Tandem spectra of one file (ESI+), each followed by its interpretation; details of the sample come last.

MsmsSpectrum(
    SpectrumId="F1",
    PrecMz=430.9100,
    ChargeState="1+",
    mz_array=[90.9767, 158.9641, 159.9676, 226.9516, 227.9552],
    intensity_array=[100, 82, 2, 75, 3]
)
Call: Likely inorganic or metal-containing ion. It comes off at 11.9 min.

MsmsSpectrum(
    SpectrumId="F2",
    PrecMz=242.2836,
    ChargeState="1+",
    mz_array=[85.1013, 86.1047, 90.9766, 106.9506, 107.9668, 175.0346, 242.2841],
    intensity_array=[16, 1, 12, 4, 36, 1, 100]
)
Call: Ion formula C16H36N+; adduct and structure open. It comes off at 11.9 min.

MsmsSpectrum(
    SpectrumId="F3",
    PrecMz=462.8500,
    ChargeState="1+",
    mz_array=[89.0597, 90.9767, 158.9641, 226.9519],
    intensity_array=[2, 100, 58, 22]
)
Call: Reads as salt cluster ion (C4H8O10Cl2Na6K+). It comes off at 12.0 min.

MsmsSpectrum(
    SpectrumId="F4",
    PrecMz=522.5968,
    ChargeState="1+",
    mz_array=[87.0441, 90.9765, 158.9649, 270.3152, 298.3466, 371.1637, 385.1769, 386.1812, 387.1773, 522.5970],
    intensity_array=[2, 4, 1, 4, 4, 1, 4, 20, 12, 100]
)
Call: Best ion formula, uncertain: C36H76N+. A better scan would help confirm this. It comes off at 11.9 min.

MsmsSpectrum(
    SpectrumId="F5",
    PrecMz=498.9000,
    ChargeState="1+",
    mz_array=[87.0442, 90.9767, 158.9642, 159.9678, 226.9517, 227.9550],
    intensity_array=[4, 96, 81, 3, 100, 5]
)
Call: Reads as salt cluster ion (C7H3O10F6Na6+). It comes off at 12.0 min.

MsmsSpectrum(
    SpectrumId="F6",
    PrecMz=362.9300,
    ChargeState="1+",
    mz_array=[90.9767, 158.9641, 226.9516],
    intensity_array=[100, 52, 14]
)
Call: Reads as salt cluster ion (C2H9O10SNa6+). It comes off at 11.9 min.

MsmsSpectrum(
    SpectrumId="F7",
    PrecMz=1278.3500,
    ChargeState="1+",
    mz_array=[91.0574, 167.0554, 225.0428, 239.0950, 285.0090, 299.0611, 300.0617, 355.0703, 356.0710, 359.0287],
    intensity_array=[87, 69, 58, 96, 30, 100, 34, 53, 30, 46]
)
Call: Likely siloxane background ion. It comes off at 12.0 min.

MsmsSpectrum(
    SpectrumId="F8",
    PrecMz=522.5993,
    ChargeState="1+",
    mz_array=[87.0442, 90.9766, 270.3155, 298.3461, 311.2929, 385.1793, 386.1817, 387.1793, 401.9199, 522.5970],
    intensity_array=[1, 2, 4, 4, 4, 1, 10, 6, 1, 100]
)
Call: Best ion formula, uncertain: C36H76N+. A better scan would help confirm this. It comes off at 12.0 min.

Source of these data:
Source given for the study: environmental samples
Acquired on: Q Exactive
Preparation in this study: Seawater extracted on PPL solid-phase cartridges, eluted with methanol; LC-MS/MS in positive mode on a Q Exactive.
Material: seawater dissolved organic matter
Method: positive mode
Extract: PPL solid-phase extraction
Data set: Marine DOM Hawaii K-Bay Survey
Keywords: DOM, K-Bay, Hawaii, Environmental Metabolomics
